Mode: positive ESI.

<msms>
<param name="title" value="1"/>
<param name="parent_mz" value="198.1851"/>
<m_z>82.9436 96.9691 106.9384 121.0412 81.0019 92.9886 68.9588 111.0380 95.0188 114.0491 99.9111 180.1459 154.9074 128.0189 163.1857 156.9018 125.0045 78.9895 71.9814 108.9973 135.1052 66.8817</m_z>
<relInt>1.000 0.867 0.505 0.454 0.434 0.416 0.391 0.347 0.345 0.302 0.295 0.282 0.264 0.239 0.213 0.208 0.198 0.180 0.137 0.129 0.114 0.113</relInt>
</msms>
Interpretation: Ion formula probably C12H24NO+. Some main peaks are unassigned, so the spectrum may be mixed. tR 622 s. CE 35.

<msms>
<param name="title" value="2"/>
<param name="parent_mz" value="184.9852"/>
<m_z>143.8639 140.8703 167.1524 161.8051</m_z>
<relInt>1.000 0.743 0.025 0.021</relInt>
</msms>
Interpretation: Reads as inorganic or metal-containing ion. The spectrum may be mixed. tR 622 s. CE 35.

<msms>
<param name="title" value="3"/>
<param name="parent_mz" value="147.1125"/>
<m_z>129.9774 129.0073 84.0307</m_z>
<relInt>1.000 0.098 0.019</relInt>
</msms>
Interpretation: Ion formula probably C6H15N2O2+. This scan alone may not settle the call. Some main peaks are unassigned, so the spectrum may be mixed. The spectrum may be mixed. tR 623 s. CE 35.

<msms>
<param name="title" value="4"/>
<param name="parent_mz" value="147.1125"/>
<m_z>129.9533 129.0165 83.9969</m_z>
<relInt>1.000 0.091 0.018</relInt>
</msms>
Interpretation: Ion formula probably C6H15N2O2+. Some main peaks are unassigned, so the spectrum may be mixed. tR 626 s. CE 35.

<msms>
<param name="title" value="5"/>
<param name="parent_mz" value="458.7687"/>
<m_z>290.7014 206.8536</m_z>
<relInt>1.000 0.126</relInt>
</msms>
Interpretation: Reads as inorganic or metal-containing ion. This scan alone may not settle the call. tR 637 s. CE 35.

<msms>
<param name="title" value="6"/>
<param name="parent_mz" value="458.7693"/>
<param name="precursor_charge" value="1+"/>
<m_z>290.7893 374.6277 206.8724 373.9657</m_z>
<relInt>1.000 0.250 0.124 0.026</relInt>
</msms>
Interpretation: Reads as inorganic or metal-containing ion. This scan alone may not settle the call. tR 639 s. CE 35.

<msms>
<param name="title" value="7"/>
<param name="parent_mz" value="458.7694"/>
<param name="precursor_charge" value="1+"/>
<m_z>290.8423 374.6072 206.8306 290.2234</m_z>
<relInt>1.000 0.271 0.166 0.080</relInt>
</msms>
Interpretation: Reads as inorganic or metal-containing ion. This scan alone may not settle the call. tR 640 s. CE 35.

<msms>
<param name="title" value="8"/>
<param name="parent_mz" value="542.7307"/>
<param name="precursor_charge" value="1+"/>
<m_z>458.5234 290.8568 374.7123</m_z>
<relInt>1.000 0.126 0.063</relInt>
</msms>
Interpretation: Reads as inorganic or metal-containing ion. This scan alone may not settle the call. tR 642 s. CE 35.

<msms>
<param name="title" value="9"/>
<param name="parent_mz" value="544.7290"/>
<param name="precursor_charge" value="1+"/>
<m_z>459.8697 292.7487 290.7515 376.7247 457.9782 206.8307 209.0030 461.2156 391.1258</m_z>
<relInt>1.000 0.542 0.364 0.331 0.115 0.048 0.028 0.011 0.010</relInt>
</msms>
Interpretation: Reads as inorganic or metal-containing ion. tR 647 s. CE 35.

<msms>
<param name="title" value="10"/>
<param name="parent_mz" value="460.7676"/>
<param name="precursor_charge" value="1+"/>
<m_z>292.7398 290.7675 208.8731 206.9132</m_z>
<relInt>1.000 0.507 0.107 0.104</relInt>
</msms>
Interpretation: Reads as inorganic or metal-containing ion. tR 651 s. CE 35.

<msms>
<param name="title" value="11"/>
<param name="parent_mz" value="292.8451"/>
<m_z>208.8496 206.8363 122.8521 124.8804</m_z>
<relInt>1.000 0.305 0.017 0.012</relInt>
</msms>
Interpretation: Reads as inorganic or metal-containing ion. tR 652 s. CE 35.

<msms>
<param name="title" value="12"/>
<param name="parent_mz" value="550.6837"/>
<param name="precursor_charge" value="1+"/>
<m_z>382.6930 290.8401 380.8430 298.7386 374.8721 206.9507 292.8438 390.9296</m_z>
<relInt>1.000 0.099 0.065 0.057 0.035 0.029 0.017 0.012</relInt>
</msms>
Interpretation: Reads as inorganic or metal-containing ion. tR 659 s. CE 35.

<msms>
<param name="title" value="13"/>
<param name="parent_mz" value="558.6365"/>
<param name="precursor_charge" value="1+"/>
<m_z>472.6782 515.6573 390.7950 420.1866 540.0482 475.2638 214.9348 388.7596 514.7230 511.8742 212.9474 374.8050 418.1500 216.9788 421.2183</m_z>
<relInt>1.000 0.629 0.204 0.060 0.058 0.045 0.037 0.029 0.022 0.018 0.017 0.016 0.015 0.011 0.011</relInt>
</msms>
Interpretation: Reads as inorganic or metal-containing ion. tR 660 s. CE 35.

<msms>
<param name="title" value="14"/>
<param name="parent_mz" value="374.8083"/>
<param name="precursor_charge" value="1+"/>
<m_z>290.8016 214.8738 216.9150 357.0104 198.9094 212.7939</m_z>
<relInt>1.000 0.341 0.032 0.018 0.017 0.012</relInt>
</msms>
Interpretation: Reads as inorganic or metal-containing ion. tR 662 s. CE 35.

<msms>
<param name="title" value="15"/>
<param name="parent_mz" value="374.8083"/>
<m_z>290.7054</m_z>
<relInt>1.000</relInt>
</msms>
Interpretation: Reads as inorganic or metal-containing ion. This scan alone may not settle the call. tR 664 s. CE 35.

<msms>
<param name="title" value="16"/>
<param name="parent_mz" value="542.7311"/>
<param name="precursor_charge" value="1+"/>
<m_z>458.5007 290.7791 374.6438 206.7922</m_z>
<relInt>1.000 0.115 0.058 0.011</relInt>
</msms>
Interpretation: Reads as inorganic or metal-containing ion. This scan alone may not settle the call. tR 664 s. CE 35.

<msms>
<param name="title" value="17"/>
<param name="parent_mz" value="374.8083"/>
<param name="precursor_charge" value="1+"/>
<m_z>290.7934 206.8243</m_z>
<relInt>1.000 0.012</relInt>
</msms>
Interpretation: Reads as inorganic or metal-containing ion. This scan alone may not settle the call. tR 665 s. CE 35.

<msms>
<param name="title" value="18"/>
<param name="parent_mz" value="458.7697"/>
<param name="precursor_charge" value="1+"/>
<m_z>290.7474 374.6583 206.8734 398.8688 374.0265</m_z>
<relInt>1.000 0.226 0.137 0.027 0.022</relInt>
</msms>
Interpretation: Reads as inorganic or metal-containing ion. tR 665 s. CE 35.

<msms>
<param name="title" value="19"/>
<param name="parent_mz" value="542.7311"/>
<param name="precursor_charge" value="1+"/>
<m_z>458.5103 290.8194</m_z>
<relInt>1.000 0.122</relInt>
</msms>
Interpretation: Reads as inorganic or metal-containing ion. This scan alone may not settle the call. tR 666 s. CE 35.

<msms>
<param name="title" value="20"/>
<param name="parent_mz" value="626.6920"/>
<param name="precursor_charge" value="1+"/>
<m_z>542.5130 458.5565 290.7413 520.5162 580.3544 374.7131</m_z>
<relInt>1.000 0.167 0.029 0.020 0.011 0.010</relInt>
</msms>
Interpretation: Reads as inorganic or metal-containing ion. tR 667 s. CE 35.

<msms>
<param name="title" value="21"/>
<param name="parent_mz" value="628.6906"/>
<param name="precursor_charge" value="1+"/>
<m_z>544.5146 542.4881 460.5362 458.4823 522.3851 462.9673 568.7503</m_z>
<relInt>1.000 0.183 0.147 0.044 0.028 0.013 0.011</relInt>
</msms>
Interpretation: Reads as inorganic or metal-containing ion. tR 667 s. CE 35.

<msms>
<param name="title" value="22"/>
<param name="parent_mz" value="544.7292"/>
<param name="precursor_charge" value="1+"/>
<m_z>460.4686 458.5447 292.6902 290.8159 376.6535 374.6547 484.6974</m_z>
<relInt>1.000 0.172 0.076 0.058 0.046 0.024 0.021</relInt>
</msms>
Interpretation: Reads as inorganic or metal-containing ion. tR 671 s. CE 35.

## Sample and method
Listed for the study as a whole: Petroselinum crispum, blank sample
Instrument: LTQ-FT (Thermo Fisher Scientific)
Run details: treatment: greenhouse grown, 34S labeled; cultivar: Paramount; tissue: shoot; organism: Petroselinum crispum
Dataset: LC-MS analysis of parsley
